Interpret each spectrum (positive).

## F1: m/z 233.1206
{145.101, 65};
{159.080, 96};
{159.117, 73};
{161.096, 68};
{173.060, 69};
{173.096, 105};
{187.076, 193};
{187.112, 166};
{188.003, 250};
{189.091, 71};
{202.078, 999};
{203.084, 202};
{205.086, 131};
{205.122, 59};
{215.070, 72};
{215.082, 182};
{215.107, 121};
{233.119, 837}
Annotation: Unassigned. It comes off at 3.0 min.

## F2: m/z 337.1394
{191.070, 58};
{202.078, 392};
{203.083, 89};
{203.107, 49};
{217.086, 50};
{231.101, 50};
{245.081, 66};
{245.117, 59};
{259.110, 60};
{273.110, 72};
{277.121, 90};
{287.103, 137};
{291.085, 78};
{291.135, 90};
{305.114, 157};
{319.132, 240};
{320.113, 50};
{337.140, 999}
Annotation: Best ion formula, uncertain: C16H21N2O6+. It comes off at 3.0 min.

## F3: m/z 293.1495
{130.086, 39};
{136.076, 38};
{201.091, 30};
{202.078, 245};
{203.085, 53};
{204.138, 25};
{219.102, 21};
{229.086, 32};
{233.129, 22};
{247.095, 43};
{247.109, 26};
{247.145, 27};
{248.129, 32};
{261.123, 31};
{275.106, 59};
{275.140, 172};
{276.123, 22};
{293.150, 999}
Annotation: Best ion formula, uncertain: C15H21N2O4+. This scan alone may not settle the call. It comes off at 3.0 min.

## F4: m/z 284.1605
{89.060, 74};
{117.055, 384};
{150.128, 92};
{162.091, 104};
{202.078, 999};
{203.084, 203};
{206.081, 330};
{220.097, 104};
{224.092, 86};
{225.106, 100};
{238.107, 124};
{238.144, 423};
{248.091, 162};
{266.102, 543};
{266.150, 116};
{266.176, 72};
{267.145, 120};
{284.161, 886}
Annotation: Best ion formula, uncertain: C13H22N3O4+. This spectrum alone may not be enough to confirm it. It comes off at 3.0 min.

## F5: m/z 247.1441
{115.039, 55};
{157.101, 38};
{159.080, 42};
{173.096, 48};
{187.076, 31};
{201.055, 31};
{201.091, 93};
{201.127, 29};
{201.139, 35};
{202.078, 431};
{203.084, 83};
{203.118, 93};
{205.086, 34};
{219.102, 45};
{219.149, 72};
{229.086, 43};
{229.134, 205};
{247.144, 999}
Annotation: Best ion formula, uncertain: C14H19N2O2+. This ion alone may not settle the call. It comes off at 3.0 min.

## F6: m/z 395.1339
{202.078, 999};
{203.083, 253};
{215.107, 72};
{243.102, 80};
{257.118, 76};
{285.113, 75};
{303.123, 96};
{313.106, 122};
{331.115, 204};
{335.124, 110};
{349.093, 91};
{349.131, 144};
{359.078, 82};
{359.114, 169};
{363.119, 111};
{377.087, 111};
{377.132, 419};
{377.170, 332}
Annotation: Neutral losses: 2 H2O to 359.114. It comes off at 3.0 min.

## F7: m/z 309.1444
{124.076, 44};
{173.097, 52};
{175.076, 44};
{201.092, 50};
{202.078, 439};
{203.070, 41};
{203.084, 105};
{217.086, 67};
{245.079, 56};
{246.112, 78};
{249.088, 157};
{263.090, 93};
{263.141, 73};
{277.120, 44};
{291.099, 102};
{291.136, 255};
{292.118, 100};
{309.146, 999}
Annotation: The ion is C15H21N2O5+. This scan alone may not settle the call. It comes off at 3.0 min.

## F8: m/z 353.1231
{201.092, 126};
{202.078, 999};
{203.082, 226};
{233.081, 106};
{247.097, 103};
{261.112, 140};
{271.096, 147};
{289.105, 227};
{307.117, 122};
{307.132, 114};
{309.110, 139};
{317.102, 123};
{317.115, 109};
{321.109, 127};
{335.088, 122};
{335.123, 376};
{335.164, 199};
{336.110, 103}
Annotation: Likely formula C17H20O8 ([M+H]+, ion C17H21O8+). It comes off at 3.1 min.
Annotated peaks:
- m/z 317.102 C17H17O6+ (loss of 2 H2O)
- m/z 307.117 C16H19O6+ (loss of CH2O2)
- m/z 271.096 C16H15O4+ (loss of CH6O4)
- m/z 261.112 C15H17O4+ (loss of C2H4O4)
- m/z 247.097 C14H15O4+
- m/z 233.081 C13H13O4+
- m/z 201.092 C13H13O2+

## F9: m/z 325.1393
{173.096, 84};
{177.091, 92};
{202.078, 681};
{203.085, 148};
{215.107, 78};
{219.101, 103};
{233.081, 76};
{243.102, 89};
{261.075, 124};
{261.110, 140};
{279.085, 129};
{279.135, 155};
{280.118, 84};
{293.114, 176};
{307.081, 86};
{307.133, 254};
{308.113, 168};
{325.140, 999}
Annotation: The ion is C15H21N2O6+. It comes off at 3.1 min.

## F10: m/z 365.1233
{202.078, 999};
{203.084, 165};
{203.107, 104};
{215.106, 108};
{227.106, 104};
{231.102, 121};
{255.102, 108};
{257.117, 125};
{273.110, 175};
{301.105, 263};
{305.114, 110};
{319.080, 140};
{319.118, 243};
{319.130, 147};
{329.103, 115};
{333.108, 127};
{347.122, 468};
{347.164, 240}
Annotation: Neutral losses: 2 H2O to 329.103, CH2O2 to 319.118, C2H6O to 319.080. It comes off at 3.1 min.

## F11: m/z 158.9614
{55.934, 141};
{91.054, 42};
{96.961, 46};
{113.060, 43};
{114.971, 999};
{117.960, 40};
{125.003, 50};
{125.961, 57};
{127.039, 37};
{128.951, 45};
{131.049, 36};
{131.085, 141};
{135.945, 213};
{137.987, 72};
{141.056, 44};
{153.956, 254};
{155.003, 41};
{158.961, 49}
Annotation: Reads as inorganic or metal-containing ion. It comes off at 3.1 min.

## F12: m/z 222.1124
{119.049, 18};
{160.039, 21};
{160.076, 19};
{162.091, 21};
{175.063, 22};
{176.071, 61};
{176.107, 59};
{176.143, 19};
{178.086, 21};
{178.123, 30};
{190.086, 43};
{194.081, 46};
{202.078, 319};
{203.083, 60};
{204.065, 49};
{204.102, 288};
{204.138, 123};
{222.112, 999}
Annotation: The ion is C12H16NO3+. It comes off at 3.1 min.

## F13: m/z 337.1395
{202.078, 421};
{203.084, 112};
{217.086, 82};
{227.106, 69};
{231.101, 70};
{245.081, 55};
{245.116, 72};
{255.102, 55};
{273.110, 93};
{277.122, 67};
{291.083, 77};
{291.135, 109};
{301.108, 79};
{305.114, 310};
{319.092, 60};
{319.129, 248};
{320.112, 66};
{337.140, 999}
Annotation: Best ion formula, uncertain: C16H21N2O6+. It comes off at 3.1 min.
Annotated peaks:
- m/z 337.140 precursor
- m/z 320.112 C16H18NO6+ (loss of NH3)
- m/z 319.129 C16H19N2O5+ (loss of H2O)
- m/z 305.114 C15H17N2O5+ (loss of CH4O)
- m/z 245.116 C15H17O3+ (loss of CH4N2O3)
- m/z 245.081 C14H13O4+ (loss of C2H8N2O2)
- m/z 231.101 C14H15O3+
- m/z 227.106 C15H15O2+
- m/z 217.086 C13H13O3+

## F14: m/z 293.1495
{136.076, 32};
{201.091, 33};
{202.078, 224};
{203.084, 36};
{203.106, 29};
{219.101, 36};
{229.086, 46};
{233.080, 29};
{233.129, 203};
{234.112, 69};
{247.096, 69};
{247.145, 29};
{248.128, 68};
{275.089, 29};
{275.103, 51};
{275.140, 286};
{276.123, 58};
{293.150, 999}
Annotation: Likely formula C15H20N2O4 ([M+H]+, ion C15H21N2O4+). It comes off at 3.1 min.
Annotated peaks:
- m/z 293.150 precursor
- m/z 276.123 C15H18NO4+ (loss of NH3)
- m/z 275.140 C15H19N2O3+ (loss of H2O)
- m/z 248.128 C14H18NO3+ (loss of CH3NO)
- m/z 247.145 C14H19N2O2+ (loss of CH2O2)
- m/z 247.096 C14H15O4+ (loss of CH6N2)
- m/z 234.112 C13H16NO3+ (loss of C2H5NO)
- m/z 233.129 C13H17N2O2+ (loss of C2H4O2)
- m/z 233.080 C13H13O4+ (loss of C2H8N2)
- m/z 229.086 C14H13O3+ (loss of CH8N2O)
- m/z 219.101 C13H15O3+ (loss of C2H6N2O)
- m/z 203.106 C13H15O2+ (loss of C2H6N2O2)
- m/z 201.091 C13H13O2+ (loss of C2H8N2O2)
- m/z 136.076 C8H10NO+
Chance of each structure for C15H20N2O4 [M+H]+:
- Epiderstatin, CC1CC(C)C(O)=NC1=CC(=O)CC1CC(=O)N=C(O)C1: 0.42
- Bripiodionen, CC(C)C1OC(=C2C(=O)C(CC(N)=O)N=C2O)C=CC1C: 0.19
- CC1CC(C)C(O)=C(C(=N)CC2CC(=O)NC(=O)C2)C1=O: 0.06
- something else: 0.33

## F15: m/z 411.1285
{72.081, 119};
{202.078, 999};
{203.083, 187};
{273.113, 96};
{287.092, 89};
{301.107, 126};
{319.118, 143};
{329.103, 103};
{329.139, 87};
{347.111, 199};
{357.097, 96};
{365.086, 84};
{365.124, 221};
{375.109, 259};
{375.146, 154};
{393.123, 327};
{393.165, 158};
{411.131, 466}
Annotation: Best ion formula, uncertain: C19H23O10+. This scan alone may not settle the call. It comes off at 3.1 min.
Annotated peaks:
- m/z 411.131 precursor
- m/z 375.109 C19H19O8+ (loss of 2 H2O)
- m/z 365.086 C17H17O9+ (loss of C2H6O)
- m/z 357.097 C19H17O7+ (loss of 3 H2O)
- m/z 319.118 C17H19O6+ (loss of C2H4O4)
- m/z 301.107 C17H17O5+
- m/z 287.092 C16H15O5+
- m/z 273.113 C16H17O4+

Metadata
Listed for the study as a whole: Synechococcus, environmental samples
MS platform: Orbitrap Exploris 480
Study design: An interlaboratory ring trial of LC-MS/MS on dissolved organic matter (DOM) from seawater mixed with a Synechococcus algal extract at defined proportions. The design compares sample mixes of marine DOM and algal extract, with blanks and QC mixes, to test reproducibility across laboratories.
This injection: material: DOM extract with high algal extract (45 ug); method: Pos mode, MS2, Orbitrap Exploris 480, C18
Study: DOM Interlab Ring Trial LCMS - Lab 26
Accession: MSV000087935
